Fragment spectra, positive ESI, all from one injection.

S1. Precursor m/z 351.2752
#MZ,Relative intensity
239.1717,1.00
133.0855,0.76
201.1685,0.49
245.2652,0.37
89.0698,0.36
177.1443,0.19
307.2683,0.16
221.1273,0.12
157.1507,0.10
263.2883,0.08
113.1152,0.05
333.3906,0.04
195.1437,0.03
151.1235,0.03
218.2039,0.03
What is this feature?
Ion formula C18H39O6+; adduct and structure open. A better scan would help confirm this. Much of the strong signal is not assigned to this ion. Observed at 4.8 min.

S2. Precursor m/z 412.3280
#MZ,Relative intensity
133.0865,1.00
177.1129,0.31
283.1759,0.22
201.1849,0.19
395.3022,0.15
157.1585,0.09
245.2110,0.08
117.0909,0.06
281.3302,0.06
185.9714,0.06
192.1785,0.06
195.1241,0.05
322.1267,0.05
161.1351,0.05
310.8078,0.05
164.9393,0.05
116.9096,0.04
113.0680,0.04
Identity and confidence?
[M+NH4]+ of C20H42O7; best candidate, uncertain: CCCCCCCCOCCOCCOCCOCCOCCOCCO. Likely class: Organooxygen compounds. (p = 0.53). Observed at 4.8 min.
Candidates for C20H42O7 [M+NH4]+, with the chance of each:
CCCCCCCCOCCOCCOCCOCCOCCOCCO, p=53%
not listed, p=47%
Peak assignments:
117.0909: C6H13O2+
133.0865: C6H13O3+
157.1585: C10H21O+
177.1129: C8H17O4+
195.1241: C8H19O5+
201.1849: C12H25O2+
283.1759: C12H27O7+
395.3022: C20H43O7+

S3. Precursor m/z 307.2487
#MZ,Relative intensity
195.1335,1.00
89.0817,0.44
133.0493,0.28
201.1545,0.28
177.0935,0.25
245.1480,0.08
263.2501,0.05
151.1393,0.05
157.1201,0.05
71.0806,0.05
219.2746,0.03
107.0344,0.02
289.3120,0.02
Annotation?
Ion formula C16H35O5+; adduct and structure open. A better scan would help confirm this. Much of the strong signal is not assigned to this ion. Observed at 4.9 min.

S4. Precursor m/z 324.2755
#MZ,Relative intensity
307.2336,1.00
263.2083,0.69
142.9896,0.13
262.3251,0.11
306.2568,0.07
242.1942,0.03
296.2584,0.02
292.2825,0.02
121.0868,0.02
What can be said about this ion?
Ion formula C16H38NO5+; adduct and structure open. Another ion of the same compound would help confirm this. Observed at 4.9 min.

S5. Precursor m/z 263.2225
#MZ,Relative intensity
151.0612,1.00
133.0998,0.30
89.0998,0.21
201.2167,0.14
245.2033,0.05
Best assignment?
Ion formula C14H31O4+; adduct and structure open. A better scan would help confirm this. Much of the strong signal is not assigned to this ion. Observed at 5.1 min.

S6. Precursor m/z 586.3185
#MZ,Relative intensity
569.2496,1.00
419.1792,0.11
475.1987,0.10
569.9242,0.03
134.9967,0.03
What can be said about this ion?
Ion formula C36H44NO6+; adduct and structure open. A better scan would help confirm this. Much of the strong signal is not assigned to this ion. Observed at 5.2 min.

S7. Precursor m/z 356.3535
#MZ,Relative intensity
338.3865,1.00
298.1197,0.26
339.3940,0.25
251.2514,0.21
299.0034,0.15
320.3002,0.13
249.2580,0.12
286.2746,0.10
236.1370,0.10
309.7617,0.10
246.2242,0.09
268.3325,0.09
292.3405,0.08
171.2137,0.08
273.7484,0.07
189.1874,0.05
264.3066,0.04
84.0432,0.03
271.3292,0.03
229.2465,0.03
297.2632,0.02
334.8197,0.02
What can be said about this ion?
Ion formula probably C22H46NO2+. Much of the strong signal is not assigned to this ion. Observed at 5.3 min.

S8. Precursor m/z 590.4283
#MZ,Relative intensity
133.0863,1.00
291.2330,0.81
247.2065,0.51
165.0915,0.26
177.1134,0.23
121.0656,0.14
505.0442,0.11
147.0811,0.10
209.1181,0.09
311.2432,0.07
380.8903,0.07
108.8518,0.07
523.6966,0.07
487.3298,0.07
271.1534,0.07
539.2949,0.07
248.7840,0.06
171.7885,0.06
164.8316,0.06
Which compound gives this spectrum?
Tentatively CCCCCCCCCc1ccc(OCCOCCOCCOCCOCCOCCOCCOCCO)cc1 or a related isomer (C31H56O9, [M+NH4]+). (p = 0.52). Observed at 5.3 min.
Candidates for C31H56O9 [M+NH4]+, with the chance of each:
CCCCCCCCCc1ccc(OCCOCCOCCOCCOCCOCCOCCOCCO)cc1, p=29%
CCC(C)CCC(CC)c1ccc(OCCOCCOCCOCCOCCOCCOCCOCCO)cc1, p=4%
CCCCCCC(C)(C)c1ccc(OCCOCCOCCOCCOCCOCCOCCOCCO)cc1, p=4%
CCCCC(CCCC)c1ccc(OCCOCCOCCOCCOCCOCCOCCOCCO)cc1, p=3%
not listed, p=60%
Peak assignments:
121.0656: C8H9O+
147.0811: C10H11O+
165.0915: C10H13O2+
209.1181: C12H17O3+
247.2065: C17H27O+
291.2330: C19H31O2+

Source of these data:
Species: Homo sapiens
Mass spectrometer: LTQ Orbitrap Velos
Strain: HEK293T
Time: 48 h
Material: cells
Data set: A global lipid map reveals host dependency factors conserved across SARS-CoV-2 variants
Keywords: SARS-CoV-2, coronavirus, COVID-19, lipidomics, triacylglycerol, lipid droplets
